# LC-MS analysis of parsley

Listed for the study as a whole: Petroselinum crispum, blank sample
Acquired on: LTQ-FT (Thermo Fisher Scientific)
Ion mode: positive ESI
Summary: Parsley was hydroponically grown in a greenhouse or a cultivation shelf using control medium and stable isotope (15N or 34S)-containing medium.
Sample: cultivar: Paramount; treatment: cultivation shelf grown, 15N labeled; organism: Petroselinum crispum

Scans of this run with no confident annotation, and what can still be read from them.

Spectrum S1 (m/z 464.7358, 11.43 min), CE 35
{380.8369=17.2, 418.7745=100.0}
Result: Reads as inorganic or metal-containing ion. This scan alone may not settle the call.

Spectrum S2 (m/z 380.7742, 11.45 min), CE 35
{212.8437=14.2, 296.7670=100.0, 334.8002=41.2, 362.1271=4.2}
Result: Reads as inorganic or metal-containing ion.

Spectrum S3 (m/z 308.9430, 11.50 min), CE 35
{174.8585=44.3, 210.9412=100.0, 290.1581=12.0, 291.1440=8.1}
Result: Reads as inorganic or metal-containing ion.

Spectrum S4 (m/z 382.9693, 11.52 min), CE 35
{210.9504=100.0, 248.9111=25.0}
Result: Reads as inorganic or metal-containing ion.

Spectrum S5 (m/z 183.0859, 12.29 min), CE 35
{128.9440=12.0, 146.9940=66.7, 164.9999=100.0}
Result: Composition C6H15O6+; not identified further. This scan alone may not settle the call. Some main peaks are unassigned, so the spectrum may be mixed. The spectrum may be mixed.

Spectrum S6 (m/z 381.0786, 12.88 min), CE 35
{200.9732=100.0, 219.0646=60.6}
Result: Reads as inorganic or metal-containing ion. This scan alone may not settle the call.

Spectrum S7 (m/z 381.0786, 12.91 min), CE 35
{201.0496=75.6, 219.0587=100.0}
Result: Reads as inorganic or metal-containing ion. This scan alone may not settle the call.

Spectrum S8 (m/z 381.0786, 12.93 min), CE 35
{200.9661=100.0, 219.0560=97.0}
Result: Reads as inorganic or metal-containing ion. This scan alone may not settle the call.

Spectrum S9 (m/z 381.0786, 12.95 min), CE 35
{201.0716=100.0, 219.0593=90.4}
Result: Reads as inorganic or metal-containing ion. This scan alone may not settle the call.

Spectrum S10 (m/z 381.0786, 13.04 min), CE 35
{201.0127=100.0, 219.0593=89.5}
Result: Reads as inorganic or metal-containing ion. This scan alone may not settle the call.

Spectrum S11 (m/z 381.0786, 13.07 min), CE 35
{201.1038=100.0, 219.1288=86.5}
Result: Reads as inorganic or metal-containing ion. This scan alone may not settle the call.

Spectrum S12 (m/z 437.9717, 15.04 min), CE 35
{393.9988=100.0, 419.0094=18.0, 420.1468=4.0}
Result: Reads as inorganic or metal-containing ion. This scan alone may not settle the call.

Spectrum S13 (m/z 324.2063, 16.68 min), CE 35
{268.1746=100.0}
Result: Ion formula probably C20H26N3O+. This scan alone may not settle the call. Some main peaks are unassigned, so the spectrum may be mixed.

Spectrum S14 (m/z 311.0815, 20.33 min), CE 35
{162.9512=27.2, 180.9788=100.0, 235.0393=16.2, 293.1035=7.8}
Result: Ion formula probably C12H15N4O4S+. This scan alone may not settle the call. Some main peaks are unassigned, so the spectrum may be mixed.

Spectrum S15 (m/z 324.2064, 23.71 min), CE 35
{268.1692=100.0 "C18H22NO+ (loss of C2H4N2)"}
Result: Ion formula probably C20H26N3O+. This scan alone may not settle the call.

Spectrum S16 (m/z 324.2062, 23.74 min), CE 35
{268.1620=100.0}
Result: Ion formula probably C20H26N3O+. This scan alone may not settle the call. Some main peaks are unassigned, so the spectrum may be mixed.

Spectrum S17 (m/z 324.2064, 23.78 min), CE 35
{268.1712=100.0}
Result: Ion formula probably C20H26N3O+. This scan alone may not settle the call.

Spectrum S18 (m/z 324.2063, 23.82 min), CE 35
{268.1929=100.0 "C18H24N2+•"}
Result: Ion formula probably C20H26N3O+. This scan alone may not settle the call.

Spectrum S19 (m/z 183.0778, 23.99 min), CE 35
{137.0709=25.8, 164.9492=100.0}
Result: Ion formula probably C6H16O4P+. Some main peaks are unassigned, so the spectrum may be mixed. The spectrum may be mixed.

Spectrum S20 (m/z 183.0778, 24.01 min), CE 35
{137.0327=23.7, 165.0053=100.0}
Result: Ion formula probably C6H16O4P+. Some main peaks are unassigned, so the spectrum may be mixed. The spectrum may be mixed.

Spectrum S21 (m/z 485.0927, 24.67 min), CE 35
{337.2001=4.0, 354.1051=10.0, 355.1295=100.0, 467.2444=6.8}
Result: Formula: undetermined. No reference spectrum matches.

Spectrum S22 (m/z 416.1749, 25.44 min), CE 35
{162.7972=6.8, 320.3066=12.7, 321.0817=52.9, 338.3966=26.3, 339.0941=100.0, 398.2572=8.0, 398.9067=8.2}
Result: Formula candidates: C18H31N3O4PS+ 0.25. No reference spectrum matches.

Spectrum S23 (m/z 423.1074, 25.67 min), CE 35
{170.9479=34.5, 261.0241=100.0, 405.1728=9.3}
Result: Formula candidates: C15H25N2O8P2+ 0.08. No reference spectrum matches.

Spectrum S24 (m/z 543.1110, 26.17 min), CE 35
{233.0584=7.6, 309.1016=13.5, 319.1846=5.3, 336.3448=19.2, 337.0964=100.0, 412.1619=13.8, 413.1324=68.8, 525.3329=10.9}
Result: Formula candidates: C22H27N2O10S2+ 0.12. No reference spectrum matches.

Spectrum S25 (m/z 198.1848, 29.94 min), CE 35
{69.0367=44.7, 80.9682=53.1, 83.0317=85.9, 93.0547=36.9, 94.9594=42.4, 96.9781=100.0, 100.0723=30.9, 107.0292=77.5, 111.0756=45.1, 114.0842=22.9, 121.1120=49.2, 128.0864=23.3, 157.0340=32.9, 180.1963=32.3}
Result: Formula: undetermined. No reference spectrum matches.

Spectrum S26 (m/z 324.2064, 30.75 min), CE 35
{268.1824=100.0 "C19H24O+•"}
Result: Ion formula probably C20H26N3O+.

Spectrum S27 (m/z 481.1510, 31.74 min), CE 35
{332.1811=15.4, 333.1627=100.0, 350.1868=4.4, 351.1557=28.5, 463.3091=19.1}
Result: Formula candidates: C21H32NaO7P2+ 0.14. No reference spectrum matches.

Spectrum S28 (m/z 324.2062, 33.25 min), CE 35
{268.1827=100.0 "C19H24O+•"}
Result: Ion formula probably C20H26N3O+. This scan alone may not settle the call.

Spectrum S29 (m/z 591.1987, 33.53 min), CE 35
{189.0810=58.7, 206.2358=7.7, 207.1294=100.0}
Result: Formula candidates: C23H37N4O10P2+ 0.28; C22H41O14P2+ 0.23. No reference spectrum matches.
